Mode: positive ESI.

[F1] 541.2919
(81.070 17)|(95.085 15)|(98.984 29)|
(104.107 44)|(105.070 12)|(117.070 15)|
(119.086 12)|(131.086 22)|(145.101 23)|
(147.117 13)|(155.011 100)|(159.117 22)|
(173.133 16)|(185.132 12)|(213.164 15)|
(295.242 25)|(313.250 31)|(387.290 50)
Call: Low-mass fragments fit 173.133 C13H17+, 159.117 C12H15+, 147.117 C11H15+, 145.101 C11H13+, 131.086 C10H11+, 119.086 C9H11+, 117.070 C9H9+, 105.070 C8H9+, 104.107 C5H14NO+, 95.085 C7H11+, 81.070 C6H9+. No confident formula. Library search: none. Eluted at 382 s.

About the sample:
Sample origin: Mus musculus
Mass spectrometer: Q Exactive
Preparation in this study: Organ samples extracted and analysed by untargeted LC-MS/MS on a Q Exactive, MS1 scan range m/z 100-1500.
Sample metadata: sex: female
Project: ABX 3D Mouse Plates 22-28
MassIVE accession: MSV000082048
